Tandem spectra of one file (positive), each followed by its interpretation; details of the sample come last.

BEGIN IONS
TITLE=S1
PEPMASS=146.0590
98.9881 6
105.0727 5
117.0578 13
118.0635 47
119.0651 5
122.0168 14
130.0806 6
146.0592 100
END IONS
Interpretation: Best ion formula, uncertain: C9H8NO+. A better scan would help confirm this. Retention 3.1 min.

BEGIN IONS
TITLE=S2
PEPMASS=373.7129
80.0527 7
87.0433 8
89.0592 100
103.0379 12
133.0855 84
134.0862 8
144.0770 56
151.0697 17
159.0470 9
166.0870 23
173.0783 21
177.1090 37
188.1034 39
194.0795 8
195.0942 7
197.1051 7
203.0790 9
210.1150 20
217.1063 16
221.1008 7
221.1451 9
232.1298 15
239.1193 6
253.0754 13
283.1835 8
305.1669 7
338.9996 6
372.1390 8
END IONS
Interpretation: Small ions: 166.0870 C9H12NO2+, 103.0379 C4H7O3+, 89.0592 C4H9O2+, 87.0433 C4H7O2+. No confident formula. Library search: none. Retention 3.3 min.

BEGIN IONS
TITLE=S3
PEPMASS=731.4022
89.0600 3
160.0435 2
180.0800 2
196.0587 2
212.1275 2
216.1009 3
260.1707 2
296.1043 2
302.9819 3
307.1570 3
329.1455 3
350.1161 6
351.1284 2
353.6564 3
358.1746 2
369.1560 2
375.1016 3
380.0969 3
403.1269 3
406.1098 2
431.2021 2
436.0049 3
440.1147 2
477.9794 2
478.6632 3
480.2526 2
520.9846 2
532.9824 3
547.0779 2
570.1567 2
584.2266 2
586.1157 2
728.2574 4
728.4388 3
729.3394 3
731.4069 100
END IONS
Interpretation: Best ion formula, uncertain: C31H64NaO17+. Another ion of the same compound would help confirm this. Retention 3.1 min.

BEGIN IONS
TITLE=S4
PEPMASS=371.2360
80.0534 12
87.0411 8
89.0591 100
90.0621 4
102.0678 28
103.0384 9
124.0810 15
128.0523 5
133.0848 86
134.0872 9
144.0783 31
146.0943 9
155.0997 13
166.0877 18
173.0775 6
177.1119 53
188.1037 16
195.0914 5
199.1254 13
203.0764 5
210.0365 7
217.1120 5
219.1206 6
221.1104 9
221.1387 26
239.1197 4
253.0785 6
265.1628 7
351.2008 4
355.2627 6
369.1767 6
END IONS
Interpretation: Small ions: 103.0384 C4H7O3+, 89.0591 C4H9O2+. No confident formula. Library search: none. Retention 3.3 min.

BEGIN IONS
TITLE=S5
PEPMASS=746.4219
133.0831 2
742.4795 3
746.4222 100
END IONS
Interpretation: Best ion formula, uncertain: C32H66NaO17+. The selected precursor is its M+1 isotope peak. Retention 3.3 min.

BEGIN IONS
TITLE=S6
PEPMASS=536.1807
128.0524 13 C6H10NS+
132.0440 5 C8H6NO+
132.0789 5
143.0807 100 C6H11N2O2+
144.0820 4
146.0609 5
160.0413 33
162.0384 4
174.0585 7 C7H12NO2S+
218.0934 6
259.0717 5
274.1171 4
333.0909 6
350.1160 62 C16H20N3O4S+
351.1181 17
376.0987 3
377.1474 5
394.1069 36 C17H20N3O6S+
395.1111 7
492.1939 9
493.1959 4
536.1818 16 precursor
END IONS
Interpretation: [M+H]+ of C23H29N5O8S; probably CCN1CCN(C(=O)NC(C(=O)NC(C(=O)O)C2NC(C(=O)O)C(C)(C)S2)c2ccccc2)C(=O)C1=O or a near isomer. Likely class: Carboxylic acids and derivatives. Confidence 0.75. Retention 3.3 min.
Candidates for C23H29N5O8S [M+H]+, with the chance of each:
  CCN1CCN(C(=O)NC(C(=O)NC(C(=O)O)C2NC(C(=O)O)C(C)(C)S2)c2ccccc2)C(=O)C1=O (0.75)
  something else (0.25)

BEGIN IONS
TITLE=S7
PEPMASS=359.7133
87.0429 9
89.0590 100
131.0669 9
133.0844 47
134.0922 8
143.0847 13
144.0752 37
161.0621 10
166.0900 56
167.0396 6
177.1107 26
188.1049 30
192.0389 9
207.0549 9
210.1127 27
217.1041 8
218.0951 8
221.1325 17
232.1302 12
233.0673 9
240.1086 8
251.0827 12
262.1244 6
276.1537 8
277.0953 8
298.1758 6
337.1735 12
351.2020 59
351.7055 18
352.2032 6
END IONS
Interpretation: Small ions: 143.0847 C11H11+, 89.0590 C4H9O2+, 87.0429 C4H7O2+. No confident formula. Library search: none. Retention 3.2 min.

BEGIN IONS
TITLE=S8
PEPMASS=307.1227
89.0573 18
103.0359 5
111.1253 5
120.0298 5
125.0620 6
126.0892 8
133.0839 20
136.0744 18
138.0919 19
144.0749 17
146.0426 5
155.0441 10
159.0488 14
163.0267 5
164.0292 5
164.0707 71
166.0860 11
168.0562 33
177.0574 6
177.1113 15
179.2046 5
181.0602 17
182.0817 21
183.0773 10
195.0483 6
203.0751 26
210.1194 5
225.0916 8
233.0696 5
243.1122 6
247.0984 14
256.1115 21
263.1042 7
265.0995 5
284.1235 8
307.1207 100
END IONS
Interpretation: Small ions: 155.0441 C6H7N2O3+, 138.0919 C8H12NO+. No confident formula. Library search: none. Retention 3.1 min.

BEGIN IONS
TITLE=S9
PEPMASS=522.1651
128.0525 16 C6H10NS+
132.0797 5 C9H10N+
147.0911 4 C9H11N2+
173.0554 22 C6H9N2O4+
174.0574 25 C7H12NO2S+
218.0909 10 C11H12N3O2+
304.1097 8 C15H18N3O2S+
307.1106 6 C15H19N2O3S+
350.1165 100 C16H20N3O4S+
351.1180 21
352.1164 6
503.3062 3
522.1656 37 precursor
END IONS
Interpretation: Ion C22H28N5O8S+, likely [M+H]+ of C22H27N5O8S; structure open. Confidence 0.80. Retention 3.1 min.
Candidates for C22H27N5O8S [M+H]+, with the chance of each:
  CC1(C)SC(CNC(=O)C(NC(=O)N2CCN(CC(=O)O)C(=O)C2=O)c2ccccc2)NC1C(=O)O (in silico) (0.19)
  something else (0.81)

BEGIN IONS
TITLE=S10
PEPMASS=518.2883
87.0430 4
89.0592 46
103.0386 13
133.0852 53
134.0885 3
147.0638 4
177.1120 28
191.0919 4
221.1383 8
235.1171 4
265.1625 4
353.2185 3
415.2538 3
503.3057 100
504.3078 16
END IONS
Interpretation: Small ions: 103.0386 C4H7O3+, 89.0592 C4H9O2+. No confident formula. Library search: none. Retention 3.0 min.

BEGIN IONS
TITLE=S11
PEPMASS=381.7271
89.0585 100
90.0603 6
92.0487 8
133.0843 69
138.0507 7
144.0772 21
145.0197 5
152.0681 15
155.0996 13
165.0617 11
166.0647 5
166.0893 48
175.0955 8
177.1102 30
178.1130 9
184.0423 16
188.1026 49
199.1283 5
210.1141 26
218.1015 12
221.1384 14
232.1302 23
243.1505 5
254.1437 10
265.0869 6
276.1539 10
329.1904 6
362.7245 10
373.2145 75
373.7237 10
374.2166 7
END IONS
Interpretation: Small ions: 92.0487 C6H6N+, 89.0585 C4H9O2+. No confident formula. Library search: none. Retention 3.3 min.

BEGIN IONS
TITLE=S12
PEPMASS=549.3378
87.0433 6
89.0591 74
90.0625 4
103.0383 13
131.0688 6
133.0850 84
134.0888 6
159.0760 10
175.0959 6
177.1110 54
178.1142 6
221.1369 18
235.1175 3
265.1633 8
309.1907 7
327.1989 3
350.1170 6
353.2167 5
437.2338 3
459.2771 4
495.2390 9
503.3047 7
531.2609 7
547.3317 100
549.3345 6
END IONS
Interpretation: Small ions: 159.0760 C6H11N2O3+, 103.0383 C4H7O3+, 89.0591 C4H9O2+, 87.0433 C4H7O2+. No confident formula. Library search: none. Retention 3.1 min.

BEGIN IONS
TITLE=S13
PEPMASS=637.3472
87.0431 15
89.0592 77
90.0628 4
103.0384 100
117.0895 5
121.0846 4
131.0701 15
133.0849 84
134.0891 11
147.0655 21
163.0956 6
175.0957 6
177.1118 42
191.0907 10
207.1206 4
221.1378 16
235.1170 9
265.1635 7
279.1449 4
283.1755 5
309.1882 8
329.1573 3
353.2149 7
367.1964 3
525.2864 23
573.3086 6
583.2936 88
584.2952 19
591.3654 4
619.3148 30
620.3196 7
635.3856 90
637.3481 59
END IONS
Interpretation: Small ions: 103.0384 C4H7O3+, 89.0592 C4H9O2+, 87.0431 C4H7O2+. No confident formula. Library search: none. Retention 3.2 min.

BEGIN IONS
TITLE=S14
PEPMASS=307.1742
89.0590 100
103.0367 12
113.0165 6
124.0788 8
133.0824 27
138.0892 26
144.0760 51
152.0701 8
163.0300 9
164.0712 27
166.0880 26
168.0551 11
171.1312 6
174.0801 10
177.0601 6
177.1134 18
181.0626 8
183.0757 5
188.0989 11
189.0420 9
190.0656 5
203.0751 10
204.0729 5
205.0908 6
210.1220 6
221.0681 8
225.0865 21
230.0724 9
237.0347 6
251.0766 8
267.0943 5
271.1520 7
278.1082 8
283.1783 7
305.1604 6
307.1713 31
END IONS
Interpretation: Small ions: 144.0760 C5H10N3O2+, 89.0590 C4H9O2+. No confident formula. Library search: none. Retention 3.1 min.

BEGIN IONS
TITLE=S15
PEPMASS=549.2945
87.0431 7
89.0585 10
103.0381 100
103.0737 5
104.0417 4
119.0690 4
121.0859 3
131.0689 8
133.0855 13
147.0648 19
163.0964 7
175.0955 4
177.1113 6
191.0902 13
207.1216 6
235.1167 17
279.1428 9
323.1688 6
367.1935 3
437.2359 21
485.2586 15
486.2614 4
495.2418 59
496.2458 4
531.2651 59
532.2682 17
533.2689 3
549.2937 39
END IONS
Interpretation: Small ions: 103.0381 C4H7O3+, 89.0585 C4H9O2+, 87.0431 C4H7O2+. No confident formula. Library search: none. Retention 3.0 min.

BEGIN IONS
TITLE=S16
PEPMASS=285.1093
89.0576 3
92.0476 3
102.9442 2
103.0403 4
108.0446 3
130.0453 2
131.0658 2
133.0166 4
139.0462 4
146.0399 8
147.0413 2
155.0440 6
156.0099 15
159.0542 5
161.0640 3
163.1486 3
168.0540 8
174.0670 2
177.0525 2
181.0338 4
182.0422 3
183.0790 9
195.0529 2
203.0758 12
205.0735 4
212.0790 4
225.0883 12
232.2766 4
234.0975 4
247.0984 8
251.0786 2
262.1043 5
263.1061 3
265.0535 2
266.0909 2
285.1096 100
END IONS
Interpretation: Best ion formula, uncertain: C15H18NaO4+. A better scan would help confirm this. Retention 3.0 min.

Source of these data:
Source: Homo sapiens
Acquired on: maXis
Study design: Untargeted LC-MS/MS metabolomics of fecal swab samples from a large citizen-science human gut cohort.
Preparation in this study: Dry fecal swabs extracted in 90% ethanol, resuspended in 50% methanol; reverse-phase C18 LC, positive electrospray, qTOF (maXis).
Material: feces
Extract: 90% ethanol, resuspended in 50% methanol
Study: AmericanGut3K dataset
